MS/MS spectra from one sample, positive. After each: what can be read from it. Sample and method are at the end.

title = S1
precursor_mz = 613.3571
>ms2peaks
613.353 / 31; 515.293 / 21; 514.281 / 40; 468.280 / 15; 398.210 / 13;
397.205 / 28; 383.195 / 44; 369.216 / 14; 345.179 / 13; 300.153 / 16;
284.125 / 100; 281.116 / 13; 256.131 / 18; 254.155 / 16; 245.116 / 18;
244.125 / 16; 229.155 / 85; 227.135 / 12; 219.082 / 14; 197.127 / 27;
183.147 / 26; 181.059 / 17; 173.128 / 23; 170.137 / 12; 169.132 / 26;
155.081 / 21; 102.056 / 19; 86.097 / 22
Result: By mass alone: 102.056 C4H8NO2+, 86.097 C5H12N+. RT 3.1 min.

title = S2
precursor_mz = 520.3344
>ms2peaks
503.303 / 7 <C22H47O12+>; 353.217 / 4; 290.157 / 3; 244.165 / 4; 244.132 / 3;
231.116 / 3; 230.158 / 7; 229.157 / 27 <C16H21O+>; 217.137 / 6; 215.141 / 4;
178.114 / 3; 177.111 / 28 <C8H17O4+>; 141.103 / 3; 136.078 / 5; 134.092 / 4;
133.086 / 100 <C6H13O3+>; 131.072 / 3; 104.052 / 4; 102.055 / 6; 89.061 / 39 <C4H9O2+>;
87.045 / 4 <C4H7O2+>; 84.081 / 5
Result: Likely undecaethylene glycol, OCCOCCOCCOCCOCCOCCOCCOCCOCCOCCOCCO (C22H46O12, [M+NH4]+). RT 3.2 min.
Chance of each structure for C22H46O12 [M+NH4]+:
76% undecaethylene glycol, OCCOCCOCCOCCOCCOCCOCCOCCOCCOCCOCCO
24% none of these

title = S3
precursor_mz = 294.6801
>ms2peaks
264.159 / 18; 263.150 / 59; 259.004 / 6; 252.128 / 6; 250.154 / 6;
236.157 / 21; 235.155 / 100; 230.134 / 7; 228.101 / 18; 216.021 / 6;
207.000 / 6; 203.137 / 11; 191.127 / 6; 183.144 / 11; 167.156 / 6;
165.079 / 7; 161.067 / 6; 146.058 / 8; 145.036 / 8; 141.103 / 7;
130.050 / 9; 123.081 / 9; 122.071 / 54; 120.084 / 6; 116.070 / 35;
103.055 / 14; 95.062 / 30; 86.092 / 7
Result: No confident match or formula. RT 3.3 min.

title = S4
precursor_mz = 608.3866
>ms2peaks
326.206 / 6; 288.122 / 6 <C16H18NO4+>; 244.129 / 10; 230.149 / 14; 230.119 / 14 <C14H16NO2+>;
229.151 / 33; 221.140 / 10 <C10H21O5+>; 213.122 / 20; 213.088 / 8 <C14H13O2+>; 212.110 / 6;
211.144 / 8; 197.128 / 18; 188.115 / 7; 185.094 / 7; 183.148 / 7;
177.109 / 21; 175.092 / 6; 173.094 / 6 <C12H13O+>; 169.135 / 7; 169.103 / 8 <C13H13+>;
156.074 / 6; 147.074 / 9; 136.076 / 8; 134.087 / 7; 133.086 / 100 <C6H13O3+>;
129.108 / 6; 120.070 / 7; 89.060 / 33 <C4H9O2+>
Result: C26H54O14, seen as [M+NH4]+; assigned to HO-PEG13-OH, OCCOCCOCCOCCOCCOCCOCCOCCOCCOCCOCCOCCOCCO. This scan alone may not settle the call. RT 3.3 min.
Chance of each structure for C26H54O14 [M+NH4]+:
93% HO-PEG13-OH, OCCOCCOCCOCCOCCOCCOCCOCCOCCOCCOCCOCCOCCO
7% none of these

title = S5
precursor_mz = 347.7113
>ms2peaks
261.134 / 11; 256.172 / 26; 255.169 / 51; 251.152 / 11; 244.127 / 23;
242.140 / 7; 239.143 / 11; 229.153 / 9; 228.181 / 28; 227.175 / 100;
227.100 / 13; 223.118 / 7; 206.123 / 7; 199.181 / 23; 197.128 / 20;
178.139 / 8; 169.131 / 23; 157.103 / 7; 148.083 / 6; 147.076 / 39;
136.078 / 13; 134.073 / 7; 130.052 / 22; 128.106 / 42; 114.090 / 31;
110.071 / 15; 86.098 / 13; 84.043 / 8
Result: By mass alone: 86.098 C5H12N+. RT 3.5 min.

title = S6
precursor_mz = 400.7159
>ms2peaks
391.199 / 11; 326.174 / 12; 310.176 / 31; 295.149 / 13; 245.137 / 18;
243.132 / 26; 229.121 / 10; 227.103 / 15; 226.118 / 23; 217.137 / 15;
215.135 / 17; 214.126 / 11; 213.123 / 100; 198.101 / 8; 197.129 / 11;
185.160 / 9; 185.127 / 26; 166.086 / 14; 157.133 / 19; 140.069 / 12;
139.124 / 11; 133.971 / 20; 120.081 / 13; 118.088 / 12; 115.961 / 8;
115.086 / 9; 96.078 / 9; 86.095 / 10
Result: By mass alone: 139.124 C8H15N2+, 118.088 C5H12NO2+, 115.086 C5H11N2O+, 86.095 C5H12N+. RT 3.9 min.

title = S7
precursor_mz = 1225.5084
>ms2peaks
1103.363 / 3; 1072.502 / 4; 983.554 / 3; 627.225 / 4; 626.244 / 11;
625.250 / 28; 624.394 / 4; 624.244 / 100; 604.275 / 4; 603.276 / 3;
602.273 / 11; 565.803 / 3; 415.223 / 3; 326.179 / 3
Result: Ion formula C58H78N10NaO14S2+; adduct and structure open. Another ion of the same compound would help confirm this. Some main peaks are unassigned, so the spectrum may be mixed. RT 3.9 min.

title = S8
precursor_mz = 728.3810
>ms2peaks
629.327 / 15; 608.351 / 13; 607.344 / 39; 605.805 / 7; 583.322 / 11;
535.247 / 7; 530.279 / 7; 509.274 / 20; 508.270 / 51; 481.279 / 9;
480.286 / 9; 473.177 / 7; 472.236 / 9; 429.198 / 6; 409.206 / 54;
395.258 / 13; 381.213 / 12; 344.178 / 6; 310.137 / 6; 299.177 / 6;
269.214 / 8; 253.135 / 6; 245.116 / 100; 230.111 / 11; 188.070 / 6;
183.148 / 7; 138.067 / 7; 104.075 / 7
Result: Formula candidates: C36H59NO12P+, score 0.19; C43H54NO9+, score 0.16. RT 4.3 min.

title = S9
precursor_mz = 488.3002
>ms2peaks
488.299 / 100 <C26H43NNaO6+ (precursor)>; 486.252 / 2; 474.275 / 1; 471.290 / 2; 470.284 / 9 <C26H41NNaO5+>;
414.266 / 6 <C25H36NO4+>; 413.266 / 11 <C24H38NaO4+>; 412.288 / 3 <C26H38NO3+>; 396.257 / 1 <C25H34NO3+>; 338.253 / 1 <C16H36NO6+>;
337.256 / 1; 319.232 / 1; 252.170 / 1 <C16H23NNa+>; 243.177 / 1 <C17H23O+>; 227.182 / 2;
227.140 / 1; 215.184 / 1; 211.146 / 1; 209.132 / 2; 201.163 / 1;
199.151 / 2; 198.115 / 1; 189.167 / 1; 186.154 / 1; 186.096 / 1;
183.117 / 2 <C14H15+>; 161.133 / 1 <C12H17+>; 160.032 / 1
Result: Tentatively glycocholic acid, CC(CCC(=O)NCC(=O)O)C1CCC2C3C(O)CC4CC(O)CCC4(C)C3CC(O)C12C or a related isomer (C26H43NO6, [M+Na]+). Likely class: Steroids and steroid derivatives. RT 4.8 min.

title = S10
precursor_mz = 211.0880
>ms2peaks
211.090 / 9; 194.084 / 10; 193.078 / 75 <C13H9N2+>; 192.068 / 31; 191.062 / 11;
186.938 / 5; 170.083 / 14; 169.075 / 100 <C11H9N2+>; 168.068 / 33; 167.065 / 23;
166.063 / 7 <C12H8N+>; 142.061 / 15; 141.057 / 9; 140.049 / 35 <C10H6N+>; 139.049 / 5;
134.889 / 5; 134.062 / 5; 115.054 / 34 <C9H7+>
Result: Likely formula C13H10N2O ([M+H]+, ion C13H11N2O+). This scan alone may not settle the call. RT 4.9 min.
Chance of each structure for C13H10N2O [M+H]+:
39% 1-acetyl beta carboline, CC(=O)c1nccc2c1[nH]c1ccccc12
5% 1-(1H-perimidin-2-yl)ethanone, CC(=O)C1=Nc2cccc3cccc(c23)N1
3% 1-(9H-pyrido[3,4-b]indol-4-yl)ethanone, CC(=O)c1cncc2[nH]c3ccccc3c12
53% none of these

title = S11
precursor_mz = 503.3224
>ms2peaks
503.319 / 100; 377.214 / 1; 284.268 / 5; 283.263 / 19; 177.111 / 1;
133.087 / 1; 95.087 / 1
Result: Formula candidates: C26H47O9+, score 0.34. RT 8.3 min.

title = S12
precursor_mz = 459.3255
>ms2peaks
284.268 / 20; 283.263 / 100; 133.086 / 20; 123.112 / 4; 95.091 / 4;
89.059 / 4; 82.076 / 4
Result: Formula candidates: C24H47N2O4S+, score 0.12. RT 8.3 min.

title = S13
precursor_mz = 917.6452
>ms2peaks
415.327 / 3; 327.293 / 3; 284.268 / 27; 283.265 / 100 <C18H35O2+>; 221.136 / 3;
177.113 / 8; 133.084 / 14
Result: Ion formula probably C50H94O12P+. Another ion of the same compound would help confirm this. RT 8.3 min.

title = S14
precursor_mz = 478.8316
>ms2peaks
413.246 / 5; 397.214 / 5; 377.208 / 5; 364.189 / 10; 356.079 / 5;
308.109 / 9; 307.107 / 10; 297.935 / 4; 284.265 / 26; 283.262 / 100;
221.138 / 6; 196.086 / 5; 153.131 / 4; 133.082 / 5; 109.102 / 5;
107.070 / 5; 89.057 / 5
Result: By mass alone: 109.102 C8H13+, 107.070 C4H11O3+. RT 8.3 min.

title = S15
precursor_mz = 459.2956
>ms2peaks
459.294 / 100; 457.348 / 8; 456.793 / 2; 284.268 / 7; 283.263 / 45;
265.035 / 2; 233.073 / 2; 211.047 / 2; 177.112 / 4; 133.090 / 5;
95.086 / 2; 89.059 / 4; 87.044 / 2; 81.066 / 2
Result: Losses from the precursor: C6H8O6 to 283.263. By mass alone: 95.086 C7H11+, 89.059 C4H9O2+. RT 8.3 min.

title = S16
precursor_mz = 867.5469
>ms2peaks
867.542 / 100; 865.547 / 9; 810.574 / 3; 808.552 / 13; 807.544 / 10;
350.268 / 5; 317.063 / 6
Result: Ion formula probably C42H84KO15+. Another ion of the same compound would help confirm this. RT 8.4 min.

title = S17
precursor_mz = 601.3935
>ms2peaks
601.388 / 100 <C30H58NaO10+ (precursor)>; 544.388 / 9; 543.386 / 10; 475.995 / 4; 363.160 / 14 <C14H28NaO9+>;
266.935 / 4; 252.174 / 4; 239.087 / 3; 173.116 / 4 <C9H17O3+>
Result: Tentatively CCCCCCCCCCCCCCCC(=O)OCCOCCOCCOCCOCCOCCOCC(=O)O or a related isomer (C30H58O10, [M+Na]+). This scan alone may not settle the call. RT 8.6 min.
Chance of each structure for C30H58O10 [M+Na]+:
65% CCCCCCCCCCCCCCCC(=O)OCCOCCOCCOCCOCCOCCOCC(=O)O
35% none of these

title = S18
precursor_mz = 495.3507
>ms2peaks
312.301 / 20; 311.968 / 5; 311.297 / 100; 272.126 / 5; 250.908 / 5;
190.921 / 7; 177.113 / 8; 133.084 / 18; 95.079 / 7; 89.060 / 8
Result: By mass alone: 89.060 C4H9O2+. Formula candidates: C25H51O9+, score 0.18. RT 9.0 min.

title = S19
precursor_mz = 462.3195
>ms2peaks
420.237 / 4; 359.205 / 5; 347.289 / 4; 313.296 / 4; 312.323 / 4;
312.292 / 23 <C19H38NO2+>; 311.296 / 100 <C20H39O2+>; 289.160 / 7; 133.086 / 6; 111.117 / 4;
87.046 / 5
Result: Ion formula probably C27H44NO5+. This scan alone may not settle the call. RT 9.1 min.

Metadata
Instrument: maXis
Treatment: Glycocholic acid
Time: 0 h
Setting: bioreactor
Data set: Bile Acid Bioreactor Samples
Repository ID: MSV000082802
